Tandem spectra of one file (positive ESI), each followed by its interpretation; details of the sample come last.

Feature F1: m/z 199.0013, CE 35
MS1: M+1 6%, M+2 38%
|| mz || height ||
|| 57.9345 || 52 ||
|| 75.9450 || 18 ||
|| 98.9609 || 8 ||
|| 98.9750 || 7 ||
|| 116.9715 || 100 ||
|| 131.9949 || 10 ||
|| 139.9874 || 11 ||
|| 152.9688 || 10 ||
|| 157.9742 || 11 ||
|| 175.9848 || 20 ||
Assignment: Reads as inorganic or metal-containing ion. tR 10.1 min.

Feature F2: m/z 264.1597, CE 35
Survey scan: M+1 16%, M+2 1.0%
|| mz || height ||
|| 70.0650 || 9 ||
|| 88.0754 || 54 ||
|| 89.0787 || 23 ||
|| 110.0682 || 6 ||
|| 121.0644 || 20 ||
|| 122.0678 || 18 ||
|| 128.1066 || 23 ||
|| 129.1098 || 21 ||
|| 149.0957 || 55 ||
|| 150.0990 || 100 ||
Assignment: Ion C15H22NO3+, likely [M+H]+ of C15H21NO3; structure open. Much of the strong signal is not assigned to this ion. tR 10.2 min.

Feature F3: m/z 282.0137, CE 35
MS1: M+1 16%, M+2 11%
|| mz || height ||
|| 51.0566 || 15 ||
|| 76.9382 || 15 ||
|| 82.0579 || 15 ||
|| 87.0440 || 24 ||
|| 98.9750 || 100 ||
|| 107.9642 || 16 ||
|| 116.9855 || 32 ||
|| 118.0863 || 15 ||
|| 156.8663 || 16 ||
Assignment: Reads as inorganic or metal-containing ion. tR 10.2 min.

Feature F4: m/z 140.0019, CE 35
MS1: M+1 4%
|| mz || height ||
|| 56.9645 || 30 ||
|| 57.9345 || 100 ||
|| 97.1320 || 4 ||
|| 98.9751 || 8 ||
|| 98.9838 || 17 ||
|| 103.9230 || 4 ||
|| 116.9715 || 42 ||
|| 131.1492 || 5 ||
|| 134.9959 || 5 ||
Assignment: Reads as inorganic or metal-containing ion. tR 10.2 min.

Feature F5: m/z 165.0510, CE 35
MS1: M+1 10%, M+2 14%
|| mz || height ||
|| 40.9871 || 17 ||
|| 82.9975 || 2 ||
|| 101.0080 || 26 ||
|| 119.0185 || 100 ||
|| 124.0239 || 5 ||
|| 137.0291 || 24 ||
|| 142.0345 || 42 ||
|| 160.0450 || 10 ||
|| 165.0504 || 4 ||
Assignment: Likely magnesium adduct ion: MgC6H9N2O2+. tR 10.2 min.

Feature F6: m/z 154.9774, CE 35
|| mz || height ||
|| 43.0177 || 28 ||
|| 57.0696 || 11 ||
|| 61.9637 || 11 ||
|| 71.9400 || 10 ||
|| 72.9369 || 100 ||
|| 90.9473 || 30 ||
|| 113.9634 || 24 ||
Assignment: Reads as inorganic or metal-containing ion. tR 10.2 min.

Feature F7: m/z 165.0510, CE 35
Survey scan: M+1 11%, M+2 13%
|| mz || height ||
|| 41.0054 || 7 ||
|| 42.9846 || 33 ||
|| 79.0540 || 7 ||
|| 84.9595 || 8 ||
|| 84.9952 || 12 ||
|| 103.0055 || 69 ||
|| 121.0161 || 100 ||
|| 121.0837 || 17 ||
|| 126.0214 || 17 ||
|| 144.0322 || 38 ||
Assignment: Likely magnesium adduct ion: MgC6H9N2O2+. A better scan would help confirm this. tR 10.2 min.

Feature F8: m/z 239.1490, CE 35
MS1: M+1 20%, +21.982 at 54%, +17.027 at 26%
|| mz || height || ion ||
|| 45.0333 || 100 || C2H5O+ (loss of C8H18O5) ||
|| 82.8702 || 3 ||  ||
|| 89.0594 || 43 || C4H9O2+ (loss of C6H14O4) ||
|| 98.9610 || 5 ||  ||
|| 98.9751 || 5 ||  ||
|| 103.8706 || 3 ||  ||
|| 116.9715 || 10 ||  ||
|| 116.9856 || 4 ||  ||
|| 133.0854 || 12 || C6H13O3+ (loss of C4H10O3) ||
|| 152.9695 || 4 ||  ||
Assignment: Tentative composition C10H23O6+. The call may need more than this one scan. tR 10.2 min.
Structure candidates for C10H22O6 [M+H]+, most likely first: pentaethylene glycol, OCCOCCOCCOCCOCCO (0.47) | not listed (0.53)

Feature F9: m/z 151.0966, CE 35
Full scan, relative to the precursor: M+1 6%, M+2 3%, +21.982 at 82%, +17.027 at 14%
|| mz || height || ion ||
|| 42.0337 || 3 ||  ||
|| 45.0333 || 100 || C2H5O+ (loss of C4H10O3) ||
|| 89.0594 || 8 || C4H9O2+ (loss of C2H6O2) ||
Assignment: Likely Triethylene glycol, OCCOCCOCCO (C6H14O4, [M+H]+). Class: Organooxygen compounds. tR 10.2 min.
Structure candidates for C6H14O4 [M+H]+, most likely first: Triethylene glycol, OCCOCCOCCO (0.77) | not listed (0.23)

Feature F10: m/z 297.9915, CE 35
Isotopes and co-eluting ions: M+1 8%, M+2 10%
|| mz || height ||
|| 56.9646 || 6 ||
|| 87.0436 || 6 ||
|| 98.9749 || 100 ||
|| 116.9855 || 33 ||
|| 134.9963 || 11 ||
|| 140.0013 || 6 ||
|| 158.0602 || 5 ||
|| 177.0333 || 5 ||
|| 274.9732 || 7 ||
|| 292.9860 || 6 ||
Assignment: Reads as inorganic or metal-containing ion. tR 10.2 min.

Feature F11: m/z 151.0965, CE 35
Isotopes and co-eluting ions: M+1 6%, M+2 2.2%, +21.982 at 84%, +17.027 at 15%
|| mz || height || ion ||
|| 42.0337 || 4 ||  ||
|| 45.0333 || 100 || C2H5O+ (loss of C4H10O3) ||
|| 89.0594 || 9 || C4H9O2+ (loss of C2H6O2) ||
Assignment: Likely Triethylene glycol, OCCOCCOCCO (C6H14O4, [M+H]+). tR 10.1 min.
Structure candidates for C6H14O4 [M+H]+, most likely first: Triethylene glycol, OCCOCCOCCO (0.77) | not listed (0.23)

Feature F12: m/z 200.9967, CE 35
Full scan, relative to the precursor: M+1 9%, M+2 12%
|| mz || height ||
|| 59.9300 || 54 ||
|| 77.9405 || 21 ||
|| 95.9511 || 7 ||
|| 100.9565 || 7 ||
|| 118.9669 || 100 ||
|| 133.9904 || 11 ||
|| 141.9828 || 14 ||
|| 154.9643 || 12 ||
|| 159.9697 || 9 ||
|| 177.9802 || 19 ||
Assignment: Reads as inorganic or metal-containing ion. tR 10.2 min.

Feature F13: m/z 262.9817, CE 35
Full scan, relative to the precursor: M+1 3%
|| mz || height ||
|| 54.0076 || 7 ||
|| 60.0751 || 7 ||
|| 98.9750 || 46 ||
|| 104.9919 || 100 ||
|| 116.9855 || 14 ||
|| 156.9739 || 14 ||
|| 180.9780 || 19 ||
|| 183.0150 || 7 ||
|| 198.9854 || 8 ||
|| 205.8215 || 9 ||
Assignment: Reads as inorganic or metal-containing ion. A better scan would help confirm this. tR 10.2 min.

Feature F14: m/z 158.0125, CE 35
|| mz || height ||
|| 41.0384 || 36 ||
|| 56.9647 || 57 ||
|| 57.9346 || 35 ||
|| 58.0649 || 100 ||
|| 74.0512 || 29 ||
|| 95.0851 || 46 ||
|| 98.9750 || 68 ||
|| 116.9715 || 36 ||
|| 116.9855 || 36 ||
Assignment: Reads as inorganic or metal-containing ion. The spectrum may be mixed. tR 10.1 min.

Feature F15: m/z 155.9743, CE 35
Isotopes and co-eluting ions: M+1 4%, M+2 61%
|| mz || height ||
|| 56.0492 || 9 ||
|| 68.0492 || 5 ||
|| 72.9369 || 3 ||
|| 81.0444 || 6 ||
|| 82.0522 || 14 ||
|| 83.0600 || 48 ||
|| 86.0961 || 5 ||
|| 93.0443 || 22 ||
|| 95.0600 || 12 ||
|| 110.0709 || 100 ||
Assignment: Unknown. tR 10.2 min.

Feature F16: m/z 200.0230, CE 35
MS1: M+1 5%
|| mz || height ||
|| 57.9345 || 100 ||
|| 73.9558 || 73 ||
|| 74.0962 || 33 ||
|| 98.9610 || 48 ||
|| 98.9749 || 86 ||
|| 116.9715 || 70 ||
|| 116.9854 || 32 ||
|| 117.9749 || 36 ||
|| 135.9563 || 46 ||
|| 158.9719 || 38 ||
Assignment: Reads as inorganic or metal-containing ion. tR 10.2 min.

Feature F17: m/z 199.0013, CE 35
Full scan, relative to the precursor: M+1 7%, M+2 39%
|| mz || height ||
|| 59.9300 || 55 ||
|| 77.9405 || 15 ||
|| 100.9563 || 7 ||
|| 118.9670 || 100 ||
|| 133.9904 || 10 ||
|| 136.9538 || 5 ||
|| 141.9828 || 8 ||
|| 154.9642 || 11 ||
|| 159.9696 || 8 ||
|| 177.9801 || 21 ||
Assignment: Reads as inorganic or metal-containing ion. tR 10.2 min.

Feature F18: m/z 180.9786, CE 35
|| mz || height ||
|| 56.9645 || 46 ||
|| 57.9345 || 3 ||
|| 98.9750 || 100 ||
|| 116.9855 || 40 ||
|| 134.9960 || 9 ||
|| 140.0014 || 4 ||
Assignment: Reads as inorganic or metal-containing ion. The spectrum may be mixed. tR 10.2 min.

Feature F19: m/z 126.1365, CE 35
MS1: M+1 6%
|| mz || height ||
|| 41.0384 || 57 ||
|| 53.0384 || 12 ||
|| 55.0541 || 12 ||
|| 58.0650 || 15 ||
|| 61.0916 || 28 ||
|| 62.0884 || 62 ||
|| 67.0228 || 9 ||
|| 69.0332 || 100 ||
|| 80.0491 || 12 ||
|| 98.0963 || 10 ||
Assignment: Unknown. tR 10.3 min.

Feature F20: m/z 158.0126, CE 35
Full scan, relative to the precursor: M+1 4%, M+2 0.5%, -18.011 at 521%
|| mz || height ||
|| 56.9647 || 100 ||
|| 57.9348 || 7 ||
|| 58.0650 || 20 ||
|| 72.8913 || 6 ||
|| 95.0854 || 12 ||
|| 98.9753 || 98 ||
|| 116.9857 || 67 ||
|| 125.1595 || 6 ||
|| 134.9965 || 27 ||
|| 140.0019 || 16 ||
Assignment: Reads as inorganic or metal-containing ion. tR 10.2 min.

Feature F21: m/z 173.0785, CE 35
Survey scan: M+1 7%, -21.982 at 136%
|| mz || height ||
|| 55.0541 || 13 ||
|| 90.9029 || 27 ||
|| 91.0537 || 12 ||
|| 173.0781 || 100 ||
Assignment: Ion formula C6H14NaO4+; adduct and structure open. Another ion of the same compound would help confirm this. tR 10.2 min.

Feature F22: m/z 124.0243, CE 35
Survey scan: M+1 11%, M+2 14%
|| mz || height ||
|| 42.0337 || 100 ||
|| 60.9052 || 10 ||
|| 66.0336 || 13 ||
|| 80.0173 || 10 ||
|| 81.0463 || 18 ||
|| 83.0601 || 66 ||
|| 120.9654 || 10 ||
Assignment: Not annotated. tR 10.2 min.

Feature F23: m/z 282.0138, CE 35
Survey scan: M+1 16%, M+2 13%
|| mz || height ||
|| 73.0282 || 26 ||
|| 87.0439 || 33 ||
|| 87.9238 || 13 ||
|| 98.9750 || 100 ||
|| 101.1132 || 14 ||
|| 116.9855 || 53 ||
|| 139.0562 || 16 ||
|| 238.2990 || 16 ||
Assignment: Reads as inorganic or metal-containing ion. tR 10.3 min.

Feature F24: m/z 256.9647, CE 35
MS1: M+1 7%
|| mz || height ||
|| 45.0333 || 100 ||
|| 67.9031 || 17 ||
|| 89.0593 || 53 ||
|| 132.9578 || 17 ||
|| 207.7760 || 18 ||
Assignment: Small ions: 45.0333 C2H5O+. tR 10.2 min.

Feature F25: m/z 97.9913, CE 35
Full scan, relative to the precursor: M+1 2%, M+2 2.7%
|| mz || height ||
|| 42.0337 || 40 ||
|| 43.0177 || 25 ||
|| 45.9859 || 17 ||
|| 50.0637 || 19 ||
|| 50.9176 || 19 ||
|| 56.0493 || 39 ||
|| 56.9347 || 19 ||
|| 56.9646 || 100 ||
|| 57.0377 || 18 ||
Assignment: Not annotated. tR 10.2 min.

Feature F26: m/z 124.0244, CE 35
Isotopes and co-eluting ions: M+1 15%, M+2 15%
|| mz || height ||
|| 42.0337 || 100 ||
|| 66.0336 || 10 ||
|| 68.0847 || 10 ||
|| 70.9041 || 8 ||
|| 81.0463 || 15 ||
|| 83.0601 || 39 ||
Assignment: No confident match or formula. tR 10.2 min.

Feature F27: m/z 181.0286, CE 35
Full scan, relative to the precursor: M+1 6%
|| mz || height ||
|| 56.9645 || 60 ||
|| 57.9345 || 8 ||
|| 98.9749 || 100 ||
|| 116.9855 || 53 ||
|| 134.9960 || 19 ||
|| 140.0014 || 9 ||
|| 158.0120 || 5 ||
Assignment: Reads as inorganic or metal-containing ion. tR 10.2 min.

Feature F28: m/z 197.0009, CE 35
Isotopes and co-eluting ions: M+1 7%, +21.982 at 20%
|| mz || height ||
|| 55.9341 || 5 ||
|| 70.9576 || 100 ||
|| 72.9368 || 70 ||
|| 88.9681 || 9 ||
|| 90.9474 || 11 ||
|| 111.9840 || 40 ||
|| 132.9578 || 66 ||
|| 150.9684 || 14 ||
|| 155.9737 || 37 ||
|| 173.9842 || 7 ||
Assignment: Reads as inorganic or metal-containing ion. tR 10.2 min.

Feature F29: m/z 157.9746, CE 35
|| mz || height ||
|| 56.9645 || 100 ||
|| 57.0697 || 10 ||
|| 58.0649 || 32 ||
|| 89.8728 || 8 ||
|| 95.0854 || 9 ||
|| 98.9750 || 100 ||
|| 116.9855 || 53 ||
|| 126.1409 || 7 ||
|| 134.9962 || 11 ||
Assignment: Reads as inorganic or metal-containing ion. The spectrum may be mixed. tR 10.2 min.

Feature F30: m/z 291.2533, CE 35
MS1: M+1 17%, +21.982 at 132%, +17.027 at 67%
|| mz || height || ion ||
|| 57.0696 || 61 || C4H9+ ||
|| 71.0852 || 32 || C5H11+ ||
|| 85.1008 || 20 || C6H13+ ||
|| 89.0593 || 100 ||  ||
|| 93.0529 || 9 ||  ||
|| 133.0854 || 19 ||  ||
|| 151.0963 || 16 || C6H15O4+ (loss of C10H20) ||
|| 169.1274 || 8 ||  ||
Assignment: Likely 2-[2-(2-decoxyethoxy)ethoxy]ethanol, CCCCCCCCCCOCCOCCOCCO or a close isomer (C16H34O4, [M+H]+). Class: Organooxygen compounds. tR 10.1 min.
Structure candidates for C16H34O4 [M+H]+, most likely first: 2-[2-(2-decoxyethoxy)ethoxy]ethanol, CCCCCCCCCCOCCOCCOCCO (0.72) | not listed (0.28)

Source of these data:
Species: Homo sapiens
MS platform: Thermo Orbitrap Fusion Lumos Tribrid
Method: HILIC positive
Clinical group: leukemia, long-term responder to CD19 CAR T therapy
Material: bone marrow serum
Time: day 28 after CAR T infusion
Treatment: CD19 CAR T cell therapy
This injection: sample source: Bone marrow serum
Study: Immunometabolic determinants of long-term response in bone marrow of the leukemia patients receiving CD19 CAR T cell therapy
